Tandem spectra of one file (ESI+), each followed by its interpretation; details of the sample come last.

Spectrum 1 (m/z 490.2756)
big peaks (over 30%) | 114.091 [C6H12NO+] / 116.071 [C5H10NO2+] / 128.106 [C7H14NO+] / 172.096 / 201.122 [C9H17N2O3+] / 227.174 / 229.117 [C10H17N2O4+] / 255.169 [C13H23N2O3+]
mid-size peaks (5 to 30%) | 72.081 [C4H10N+] / 86.097 [C5H12N+] / 185.165 [C10H21N2O+] / 198.112 [C10H16NO3+] / 199.179 / 212.127 [C11H18NO3+] / 216.123 [C10H18NO4+] / 234.133 [C10H20NO5+] / 248.148 [C11H22NO5+] / 311.196 [C16H27N2O4+]
Which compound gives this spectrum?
C22H40N3O9+; most likely C22H39N3O9 as [M+H]+. No structure assigned. Likely class: Carboxylic acids and derivatives. This scan alone may not settle the call. Elutes at 190 s.

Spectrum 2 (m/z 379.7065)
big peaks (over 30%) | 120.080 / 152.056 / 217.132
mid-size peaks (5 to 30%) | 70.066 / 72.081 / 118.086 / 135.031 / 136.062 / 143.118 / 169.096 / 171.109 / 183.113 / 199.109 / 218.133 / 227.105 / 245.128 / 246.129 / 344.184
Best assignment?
Fragments with one fitting formula: 143.118 C7H15N2O+, 120.080 C8H10N+, 118.086 C5H12NO2+, 72.081 C4H10N+, 70.066 C4H8N+. Commonly read as 120.080 (phenylalanine immonium), 70.066 (proline immonium), though other structures fit. No formula scored well. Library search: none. Elutes at 191 s.

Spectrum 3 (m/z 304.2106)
big peaks (over 30%) | 132.065 [C5H10NO3+]
mid-size peaks (5 to 30%) | 86.059 / 104.071 [C4H10NO2+] / 122.082 / 133.069 / 152.059 / 160.991 / 179.003 / 182.154 [C11H20NO+] / 227.061 / 238.085 / 258.170 [C13H24NO4+] / 286.164 / 304.211 [C15H30NO5+ (precursor)]
small peaks (up to 5%) | 98.977 / 114.055 [C5H8NO2+] / 154.123 [C9H16NO+] / 259.172
Best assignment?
Best ion formula, uncertain: C15H30NO5+. Elutes at 191 s.

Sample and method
Organism or sample type: Pseudomonas aeruginosa
MS platform: impact
Preparation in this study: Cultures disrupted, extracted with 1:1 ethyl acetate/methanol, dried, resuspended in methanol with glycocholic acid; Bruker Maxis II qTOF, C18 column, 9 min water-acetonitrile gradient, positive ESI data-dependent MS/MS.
Sample metadata: strain: PAO1; time: 72 h; setting: static 24-well plate, 37 C; porcine gastric mucin % w/v: 0.5; medium: Soothill artificial sputum medium
Project: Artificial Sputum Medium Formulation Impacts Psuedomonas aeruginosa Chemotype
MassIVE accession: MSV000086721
